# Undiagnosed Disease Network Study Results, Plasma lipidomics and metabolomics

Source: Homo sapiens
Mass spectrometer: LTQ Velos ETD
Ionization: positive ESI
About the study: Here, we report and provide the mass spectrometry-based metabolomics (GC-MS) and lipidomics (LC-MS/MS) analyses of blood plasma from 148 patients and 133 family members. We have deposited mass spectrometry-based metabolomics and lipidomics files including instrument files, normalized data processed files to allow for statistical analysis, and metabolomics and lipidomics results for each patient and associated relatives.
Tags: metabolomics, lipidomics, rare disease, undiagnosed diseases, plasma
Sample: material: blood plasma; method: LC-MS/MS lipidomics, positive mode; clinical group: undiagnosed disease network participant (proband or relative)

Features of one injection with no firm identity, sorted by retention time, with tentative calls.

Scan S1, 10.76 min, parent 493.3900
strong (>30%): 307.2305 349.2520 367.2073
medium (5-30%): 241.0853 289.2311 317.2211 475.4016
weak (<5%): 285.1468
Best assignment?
Best ion formula, uncertain: C30H53O5+. A better scan would help confirm this. Much of the strong signal is not assigned to this ion.

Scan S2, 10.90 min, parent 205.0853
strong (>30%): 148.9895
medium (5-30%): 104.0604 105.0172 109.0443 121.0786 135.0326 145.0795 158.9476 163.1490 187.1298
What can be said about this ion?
Best ion formula, uncertain: C12H13O3+. A better scan would help confirm this. Much of the strong signal is not assigned to this ion.

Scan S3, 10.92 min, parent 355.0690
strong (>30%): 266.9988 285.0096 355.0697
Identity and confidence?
Likely siloxane background ion. (p = 0.95)

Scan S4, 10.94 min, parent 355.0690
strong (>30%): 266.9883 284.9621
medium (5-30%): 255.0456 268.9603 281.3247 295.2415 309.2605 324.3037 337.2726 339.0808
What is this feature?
Likely siloxane background ion. A better scan would help confirm this. (p = 0.93)

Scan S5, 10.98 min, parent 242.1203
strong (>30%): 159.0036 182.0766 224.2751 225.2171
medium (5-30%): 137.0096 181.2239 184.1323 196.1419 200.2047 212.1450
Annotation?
Best ion formula, uncertain: C12H20NO2S+. A better scan would help confirm this. Much of the strong signal is not assigned to this ion.

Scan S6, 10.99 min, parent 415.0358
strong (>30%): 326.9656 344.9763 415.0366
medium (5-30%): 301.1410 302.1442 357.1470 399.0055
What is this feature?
Likely inorganic or metal-containing ion. (p = 0.80)

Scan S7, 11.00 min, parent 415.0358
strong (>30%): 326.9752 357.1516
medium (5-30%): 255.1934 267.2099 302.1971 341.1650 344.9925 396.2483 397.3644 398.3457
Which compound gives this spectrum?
Likely inorganic or metal-containing ion. A better scan would help confirm this. (p = 0.78)

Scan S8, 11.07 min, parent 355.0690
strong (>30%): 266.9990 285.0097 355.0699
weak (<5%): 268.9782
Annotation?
Likely siloxane background ion. (p = 0.95)

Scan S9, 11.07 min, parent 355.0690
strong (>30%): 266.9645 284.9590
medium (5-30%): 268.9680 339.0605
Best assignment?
Likely siloxane background ion. A better scan would help confirm this. (p = 0.93)

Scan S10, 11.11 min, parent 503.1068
strong (>30%): 281.0249 [C13H11Cl2N2O+] 414.9813
medium (5-30%): 221.0620 299.0022 340.9756
Identity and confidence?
Best ion formula, uncertain: C19H22Cl2N8NaO3+. A better scan would help confirm this. (p = 0.70)

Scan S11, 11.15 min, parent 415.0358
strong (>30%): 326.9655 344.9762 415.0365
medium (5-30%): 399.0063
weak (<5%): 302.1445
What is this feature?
Likely inorganic or metal-containing ion. (p = 0.80)

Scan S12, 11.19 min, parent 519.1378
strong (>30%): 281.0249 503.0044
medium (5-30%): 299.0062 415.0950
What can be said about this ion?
Likely siloxane background ion. A better scan would help confirm this. (p = 0.93)

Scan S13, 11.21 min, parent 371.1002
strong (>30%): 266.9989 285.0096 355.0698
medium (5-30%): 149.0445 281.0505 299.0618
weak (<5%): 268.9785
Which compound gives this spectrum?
Likely siloxane background ion. A better scan would help confirm this. (p = 0.93)

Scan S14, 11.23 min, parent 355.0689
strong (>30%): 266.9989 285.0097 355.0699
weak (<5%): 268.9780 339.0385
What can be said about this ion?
Likely siloxane background ion. (p = 0.95)

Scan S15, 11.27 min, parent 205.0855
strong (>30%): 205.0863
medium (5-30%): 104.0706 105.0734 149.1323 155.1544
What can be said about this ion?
Best ion formula, uncertain: C12H13O3+. A better scan would help confirm this.

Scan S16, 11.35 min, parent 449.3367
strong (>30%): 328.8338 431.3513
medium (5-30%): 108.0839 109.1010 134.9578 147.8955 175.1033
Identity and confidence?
Best ion formula, uncertain: C26H45N2O4+. A better scan would help confirm this.

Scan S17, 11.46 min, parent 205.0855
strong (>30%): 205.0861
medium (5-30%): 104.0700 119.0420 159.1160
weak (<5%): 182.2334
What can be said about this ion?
Best ion formula, uncertain: C12H13O3+.

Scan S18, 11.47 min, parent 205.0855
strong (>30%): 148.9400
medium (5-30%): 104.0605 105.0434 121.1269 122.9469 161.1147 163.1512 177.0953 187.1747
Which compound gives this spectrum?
Best ion formula, uncertain: C12H13O3+. A better scan would help confirm this. Much of the strong signal is not assigned to this ion.

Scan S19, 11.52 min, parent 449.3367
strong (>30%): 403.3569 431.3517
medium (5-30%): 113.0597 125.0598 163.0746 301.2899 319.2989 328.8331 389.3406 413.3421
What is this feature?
Best ion formula, uncertain: C26H45N2O4+. A better scan would help confirm this. Much of the strong signal is not assigned to this ion.

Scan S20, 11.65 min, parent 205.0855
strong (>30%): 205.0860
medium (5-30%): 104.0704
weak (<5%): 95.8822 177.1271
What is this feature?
Best ion formula, uncertain: C12H13O3+.

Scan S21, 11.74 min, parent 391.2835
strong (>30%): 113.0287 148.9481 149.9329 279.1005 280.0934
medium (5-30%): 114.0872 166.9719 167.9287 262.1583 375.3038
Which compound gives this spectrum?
Best ion formula, uncertain: C24H39O4+. A better scan would help confirm this. Much of the strong signal is not assigned to this ion.

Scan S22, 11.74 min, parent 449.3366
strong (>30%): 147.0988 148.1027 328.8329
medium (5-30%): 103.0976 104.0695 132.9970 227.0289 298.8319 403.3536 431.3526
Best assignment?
Best ion formula, uncertain: C26H45N2O4+. A better scan would help confirm this.

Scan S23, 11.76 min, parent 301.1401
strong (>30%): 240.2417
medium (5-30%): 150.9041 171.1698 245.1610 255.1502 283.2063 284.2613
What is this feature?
Best ion formula, uncertain: C16H22NaO4+. A better scan would help confirm this.

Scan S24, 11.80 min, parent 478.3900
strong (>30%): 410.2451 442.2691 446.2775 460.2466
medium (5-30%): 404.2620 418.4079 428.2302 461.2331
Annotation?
Best ion formula, uncertain: C29H52NO4+. A better scan would help confirm this. Much of the strong signal is not assigned to this ion.

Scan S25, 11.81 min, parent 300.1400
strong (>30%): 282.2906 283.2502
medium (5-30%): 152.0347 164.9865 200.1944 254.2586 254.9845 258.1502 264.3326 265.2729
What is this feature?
Best ion formula, uncertain: C10H18N7O4+. A better scan would help confirm this. Much of the strong signal is not assigned to this ion.

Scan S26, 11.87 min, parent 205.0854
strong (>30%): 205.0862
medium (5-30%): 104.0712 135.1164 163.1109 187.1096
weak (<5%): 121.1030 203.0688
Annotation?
Best ion formula, uncertain: C12H13O3+. A better scan would help confirm this.

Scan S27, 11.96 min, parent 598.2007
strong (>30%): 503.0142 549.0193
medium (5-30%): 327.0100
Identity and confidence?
Likely siloxane background ion. A better scan would help confirm this. (p = 0.93)

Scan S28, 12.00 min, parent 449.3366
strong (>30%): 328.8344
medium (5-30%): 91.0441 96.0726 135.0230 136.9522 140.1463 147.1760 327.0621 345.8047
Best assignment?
Best ion formula, uncertain: C26H45N2O4+. A better scan would help confirm this.

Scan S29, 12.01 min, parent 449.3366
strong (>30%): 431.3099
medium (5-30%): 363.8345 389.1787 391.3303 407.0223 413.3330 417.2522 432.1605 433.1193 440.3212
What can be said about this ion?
Best ion formula, uncertain: C26H45N2O4+. A better scan would help confirm this. Much of the strong signal is not assigned to this ion.

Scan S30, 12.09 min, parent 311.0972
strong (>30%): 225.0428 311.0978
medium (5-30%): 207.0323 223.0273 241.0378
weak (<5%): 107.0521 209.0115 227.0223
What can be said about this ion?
Likely siloxane background ion. (p = 0.95)
